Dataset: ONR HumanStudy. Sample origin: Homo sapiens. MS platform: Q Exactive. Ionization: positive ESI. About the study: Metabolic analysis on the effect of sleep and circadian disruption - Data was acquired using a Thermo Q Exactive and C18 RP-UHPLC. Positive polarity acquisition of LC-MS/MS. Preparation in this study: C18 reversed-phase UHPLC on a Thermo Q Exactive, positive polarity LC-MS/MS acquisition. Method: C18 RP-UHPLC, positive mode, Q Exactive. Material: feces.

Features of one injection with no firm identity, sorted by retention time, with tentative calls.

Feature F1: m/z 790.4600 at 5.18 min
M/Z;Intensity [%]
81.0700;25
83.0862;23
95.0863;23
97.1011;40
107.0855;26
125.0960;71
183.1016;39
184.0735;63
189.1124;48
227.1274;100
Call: By mass alone: 107.0855 C8H11+, 97.1011 C7H13+, 95.0863 C7H11+, 83.0862 C6H11+, 81.0700 C6H9+. Formula: undetermined. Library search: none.

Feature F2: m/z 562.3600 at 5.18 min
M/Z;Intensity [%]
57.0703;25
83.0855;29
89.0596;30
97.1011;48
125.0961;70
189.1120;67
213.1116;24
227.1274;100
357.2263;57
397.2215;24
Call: Best ion formula, uncertain: C28H52NO10+.
Peaks: 57.0703: C4H9+; 83.0855: C6H11+; 89.0596: C4H9O2+; 97.1011: C7H13+; 125.0961: C8H13O+; 189.1120: C9H17O4+; 213.1116: C11H17O4+; 227.1274: C12H19O4+; 357.2263: C19H33O6+

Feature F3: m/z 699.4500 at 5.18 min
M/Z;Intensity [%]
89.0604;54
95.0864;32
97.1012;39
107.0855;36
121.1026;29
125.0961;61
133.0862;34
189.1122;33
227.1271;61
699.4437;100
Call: By mass alone: 107.0855 C8H11+, 97.1012 C7H13+, 95.0864 C7H11+, 89.0604 C4H9O2+. Formula: undetermined. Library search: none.

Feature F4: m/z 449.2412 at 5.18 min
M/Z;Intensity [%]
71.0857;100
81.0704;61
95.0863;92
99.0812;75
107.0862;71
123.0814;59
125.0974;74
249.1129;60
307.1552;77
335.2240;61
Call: By mass alone: 125.0974 C8H13O+, 123.0814 C8H11O+, 107.0862 C8H11+, 95.0863 C7H11+, 81.0704 C6H9+, 71.0857 C5H11+. Tentative formulas, best first: C27H33N2O4+ 0.10. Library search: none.

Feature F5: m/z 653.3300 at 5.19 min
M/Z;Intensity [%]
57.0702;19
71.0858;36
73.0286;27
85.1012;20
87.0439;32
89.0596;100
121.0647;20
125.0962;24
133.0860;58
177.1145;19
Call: By mass alone: 89.0596 C4H9O2+, 87.0439 C4H7O2+, 85.1012 C6H13+, 73.0286 C3H5O2+, 71.0858 C5H11+, 57.0702 C4H9+. Formula: undetermined. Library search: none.

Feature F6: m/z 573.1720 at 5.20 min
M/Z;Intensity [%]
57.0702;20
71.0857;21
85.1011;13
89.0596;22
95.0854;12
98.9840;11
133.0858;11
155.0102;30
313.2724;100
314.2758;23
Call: Ion C30H30NaO10+, likely [M+Na]+ of C30H30O10; structure open. This ion alone may not settle the call.
Peaks: 57.0702: C4H9+; 71.0857: C5H11+; 85.1011: C6H13+; 89.0596: C4H9O2+; 95.0854: C7H11+; 133.0858: C6H13O3+

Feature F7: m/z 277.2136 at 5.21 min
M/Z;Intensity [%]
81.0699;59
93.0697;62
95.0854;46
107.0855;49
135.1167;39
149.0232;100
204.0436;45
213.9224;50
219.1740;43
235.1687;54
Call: By mass alone: 135.1167 C10H15+, 107.0855 C8H11+, 95.0854 C7H11+, 93.0697 C7H9+, 81.0699 C6H9+. Formula: undetermined. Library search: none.

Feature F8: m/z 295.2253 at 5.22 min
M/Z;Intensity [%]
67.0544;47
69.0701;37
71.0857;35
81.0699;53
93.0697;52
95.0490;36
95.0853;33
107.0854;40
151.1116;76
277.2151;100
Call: Ion C18H31O3+, likely [M+H]+ of C18H30O3; structure open. Likely class: Fatty Acyls.
Peaks: 67.0544: C5H7+; 69.0701: C5H9+; 71.0857: C5H11+; 81.0699: C6H9+; 93.0697: C7H9+; 95.0490: C6H7O+; 95.0853: C7H11+; 107.0854: C8H11+; 151.1116: C10H15O+; 277.2151: C18H29O2+

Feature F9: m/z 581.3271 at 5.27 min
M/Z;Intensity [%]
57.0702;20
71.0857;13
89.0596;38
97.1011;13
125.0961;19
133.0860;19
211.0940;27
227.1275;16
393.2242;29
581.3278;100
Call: Best ion formula, uncertain: C29H50NaO10+.
Peaks: 57.0702: C4H9+; 71.0857: C5H11+; 89.0596: C4H9O2+; 97.1011: C7H13+; 125.0961: C8H13O+; 133.0860: C6H13O3+; 211.0940: C9H16NaO4+; 227.1275: C12H19O4+; 581.3278: C29H50NaO10+ precursor

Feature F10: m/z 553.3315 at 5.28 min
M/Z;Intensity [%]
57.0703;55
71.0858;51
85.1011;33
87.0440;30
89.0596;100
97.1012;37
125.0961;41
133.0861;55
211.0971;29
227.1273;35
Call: Best ion formula, uncertain: C28H50NaO9+.
Peaks: 57.0703: C4H9+; 71.0858: C5H11+; 85.1011: C6H13+; 87.0440: C4H7O2+; 89.0596: C4H9O2+; 97.1012: C7H13+; 125.0961: C8H13O+; 133.0861: C6H13O3+; 211.0971: C11H15O4+

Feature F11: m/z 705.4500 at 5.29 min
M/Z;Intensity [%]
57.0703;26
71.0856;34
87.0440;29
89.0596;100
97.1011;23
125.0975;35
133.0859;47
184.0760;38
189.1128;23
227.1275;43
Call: By mass alone: 97.1011 C7H13+, 89.0596 C4H9O2+, 87.0440 C4H7O2+, 71.0856 C5H11+, 57.0703 C4H9+. Formula: undetermined. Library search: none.

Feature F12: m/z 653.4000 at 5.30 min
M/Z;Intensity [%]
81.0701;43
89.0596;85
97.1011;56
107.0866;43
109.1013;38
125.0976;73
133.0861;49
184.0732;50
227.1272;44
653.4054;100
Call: By mass alone: 109.1013 C8H13+, 107.0866 C8H11+, 97.1011 C7H13+, 89.0596 C4H9O2+, 81.0701 C6H9+. Formula: undetermined. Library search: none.

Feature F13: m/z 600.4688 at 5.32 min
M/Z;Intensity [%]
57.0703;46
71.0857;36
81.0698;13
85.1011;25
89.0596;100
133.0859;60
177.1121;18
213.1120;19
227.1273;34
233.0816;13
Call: [M+NH4]+ of C30H62O10; probably Polidocanol, CCCCCCCCCCCCOCCOCCOCCOCCOCCOCCOCCOCCOCCO or a near isomer. Likely class: Organooxygen compounds.
Chance of each structure for C30H62O10 [M+NH4]+: Polidocanol, CCCCCCCCCCCCOCCOCCOCCOCCOCCOCCOCCOCCOCCO (86%); something else (14%)
Peaks: 57.0703: C4H9+; 71.0857: C5H11+; 81.0698: C6H9+; 85.1011: C6H13+; 89.0596: C4H9O2+; 133.0859: C6H13O3+; 177.1121: C8H17O4+; 213.1120: C11H17O4+; 227.1273: C12H19O4+

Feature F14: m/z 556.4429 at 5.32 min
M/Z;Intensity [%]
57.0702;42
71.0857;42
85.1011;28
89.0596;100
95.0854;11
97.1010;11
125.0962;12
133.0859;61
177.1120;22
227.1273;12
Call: [M+NH4]+ of C28H58O9; probably Octaethylene glycol monododecyl ether, CCCCCCCCCCCCOCCOCCOCCOCCOCCOCCOCCOCCO or a near isomer. Likely class: Organooxygen compounds.
Chance of each structure for C28H58O9 [M+NH4]+: Octaethylene glycol monododecyl ether, CCCCCCCCCCCCOCCOCCOCCOCCOCCOCCOCCOCCO (71%); something else (29%)
Peaks: 57.0702: C4H9+; 71.0857: C5H11+; 85.1011: C6H13+; 89.0596: C4H9O2+; 95.0854: C7H11+; 97.1010: C7H13+; 125.0962: C8H13O+; 133.0859: C6H13O3+; 177.1120: C8H17O4+; 227.1273: C12H19O4+

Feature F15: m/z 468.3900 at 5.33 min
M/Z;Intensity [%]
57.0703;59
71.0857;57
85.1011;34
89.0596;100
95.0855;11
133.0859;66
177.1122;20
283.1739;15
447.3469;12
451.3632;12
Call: Tentatively Hexaethylene glycol monododecyl ether, CCCCCCCCCCCCOCCOCCOCCOCCOCCOCCO or a related isomer (C24H50O7, [M+NH4]+).
Chance of each structure for C24H50O7 [M+NH4]+: Hexaethylene glycol monododecyl ether, CCCCCCCCCCCCOCCOCCOCCOCCOCCOCCO (55%); something else (45%)
Peaks: 57.0703: C4H9+; 71.0857: C5H11+; 85.1011: C6H13+; 95.0855: C7H11+; 283.1739: C12H27O7+; 451.3632: C24H51O7+
